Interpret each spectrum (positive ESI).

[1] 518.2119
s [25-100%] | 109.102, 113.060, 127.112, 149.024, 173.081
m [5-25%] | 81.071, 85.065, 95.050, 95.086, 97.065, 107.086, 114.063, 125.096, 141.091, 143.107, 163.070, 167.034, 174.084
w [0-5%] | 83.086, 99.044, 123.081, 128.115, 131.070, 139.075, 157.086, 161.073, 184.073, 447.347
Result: Small ions: 143.107 C8H15O2+, 141.091 C8H13O2+, 127.112 C8H15O+, 113.060 C6H9O2+, 109.102 C8H13+, 107.086 C8H11+, 97.065 C6H9O+, 95.086 C7H11+, 95.050 C6H7O+, 85.065 C5H9O+, 81.071 C6H9+. Formula: undetermined. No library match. Eluted at 4.9 min.

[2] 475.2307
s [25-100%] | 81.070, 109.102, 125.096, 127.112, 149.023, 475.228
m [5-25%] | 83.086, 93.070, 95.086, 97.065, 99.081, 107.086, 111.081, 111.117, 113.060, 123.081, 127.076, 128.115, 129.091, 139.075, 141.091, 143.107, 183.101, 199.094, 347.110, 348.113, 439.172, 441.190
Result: Small ions: 143.107 C8H15O2+, 141.091 C8H13O2+, 129.091 C7H13O2+, 127.112 C8H15O+, 127.076 C7H11O2+, 113.060 C6H9O2+, 111.117 C8H15+, 111.081 C7H11O+, 109.102 C8H13+, 107.086 C8H11+, 99.081 C6H11O+, 97.065 C6H9O+, 95.086 C7H11+, 93.070 C7H9+, 83.086 C6H11+, 81.070 C6H9+. Formula candidates: C24H36NaO8+ (100% of fragment height); C26H35O8+ (96% of fragment height). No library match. Eluted at 5.0 min.

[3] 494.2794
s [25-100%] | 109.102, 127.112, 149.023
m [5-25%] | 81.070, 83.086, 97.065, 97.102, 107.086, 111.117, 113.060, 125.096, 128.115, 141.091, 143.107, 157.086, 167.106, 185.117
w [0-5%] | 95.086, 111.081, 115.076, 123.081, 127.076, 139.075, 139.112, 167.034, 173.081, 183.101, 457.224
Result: Small ions: 157.086 C8H13O3+, 143.107 C8H15O2+, 141.091 C8H13O2+, 127.112 C8H15O+, 113.060 C6H9O2+, 111.117 C8H15+, 109.102 C8H13+, 107.086 C8H11+, 97.102 C7H13+, 97.065 C6H9O+, 83.086 C6H11+, 81.070 C6H9+. Formula: undetermined. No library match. Eluted at 5.0 min.

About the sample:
Organism listed for the study: Bike
Acquired on: Q Exactive
Study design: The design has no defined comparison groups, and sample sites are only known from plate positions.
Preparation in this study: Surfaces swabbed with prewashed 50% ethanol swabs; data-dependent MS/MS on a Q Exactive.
Extract: 50% ethanol swab
Material: swab of bike, helmet or lock surface
Setting: bike and helmet surfaces
Title: Wide MS Course Human Habitat Group 1
